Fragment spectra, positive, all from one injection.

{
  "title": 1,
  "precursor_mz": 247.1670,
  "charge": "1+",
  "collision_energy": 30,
  "peaks": [[124.0872, 100, "C6H10N3+"]]
}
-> Ion formula probably C12H19N6+. Elutes at 12.9 min.

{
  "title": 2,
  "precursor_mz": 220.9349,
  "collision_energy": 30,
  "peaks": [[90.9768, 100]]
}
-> Likely inorganic or metal-containing ion. Elutes at 12.9 min.

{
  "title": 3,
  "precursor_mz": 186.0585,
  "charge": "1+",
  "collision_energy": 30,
  "peaks": [[93.0575, 1, "C6H7N+•"], [106.0653, 6, "C7H8N+ (CH4O2S lost)"], [168.0479, 2, "C8H10NOS+ (H2O lost)"], [186.0583, 100, "precursor"]]
}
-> Ion formula probably C8H12NO2S+. The call may need more than this one scan. Elutes at 12.9 min.

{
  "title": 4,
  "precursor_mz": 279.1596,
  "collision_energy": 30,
  "peaks": [[80.9480, 15], [149.0236, 100, "C8H5O3+"]]
}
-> Tentatively Dibutyl phthalate, CCCCOC(=O)c1ccccc1C(=O)OCCCC or a related isomer (C16H22O4, [M+H]+). Class: Benzene and substituted derivatives. Elutes at 12.9 min.
Ranked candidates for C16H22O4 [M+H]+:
  0.58 Dibutyl phthalate, CCCCOC(=O)c1ccccc1C(=O)OCCCC
  0.07 Diisobutyl phthalate, CC(C)COC(=O)c1ccccc1C(=O)OCC(C)C
  0.35 not listed

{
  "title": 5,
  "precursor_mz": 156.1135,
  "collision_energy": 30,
  "peaks": [[84.0810, 17, "C5H10N+ (C2H4N2O lost)"], [111.0918, 100, "C6H11N2+ (CH3NO lost)"], [112.0760, 6, "C6H10NO+ (CH4N2 lost)"], [156.1135, 17, "precursor"]]
}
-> Ion C7H14N3O+, likely [M+H]+ of C7H13N3O; structure open. Class: Carboxylic acids and derivatives. Elutes at 12.9 min.

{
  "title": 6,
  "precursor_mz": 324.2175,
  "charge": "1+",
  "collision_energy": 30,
  "peaks": [[80.9477, 9], [149.0233, 100, "C8H5O3+"], [205.0876, 15], [216.7862, 14]]
}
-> Likely Dipentyl phthalate, CCCCCOC(=O)c1ccccc1C(=O)OCCCCC or a close isomer (C18H26O4, [M+NH4]+). Class: Benzene and substituted derivatives. Elutes at 12.9 min.

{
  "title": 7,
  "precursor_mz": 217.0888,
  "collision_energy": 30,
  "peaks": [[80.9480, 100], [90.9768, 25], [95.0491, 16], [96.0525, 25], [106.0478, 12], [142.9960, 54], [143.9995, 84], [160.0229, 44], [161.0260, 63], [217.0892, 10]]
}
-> Losses from the precursor: C4H8 to 161.0260. By mass alone: 95.0491 C6H7O+. Formula: undetermined. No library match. Elutes at 13.0 min.

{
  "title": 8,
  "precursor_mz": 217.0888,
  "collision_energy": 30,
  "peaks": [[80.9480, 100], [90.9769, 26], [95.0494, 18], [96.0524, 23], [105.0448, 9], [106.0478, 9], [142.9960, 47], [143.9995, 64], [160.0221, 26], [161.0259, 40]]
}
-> Losses from the precursor: C4H8 to 161.0259. By mass alone: 95.0494 C6H7O+. Formula: undetermined. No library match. Elutes at 12.9 min.

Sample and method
Organism: Arabidopsis thaliana
Instrument: Thermo Q Exactive HF hybrid Orbitrap
Sample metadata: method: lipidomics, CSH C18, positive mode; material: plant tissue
Project: Arabidopsis Nit1 knockout metabolomics
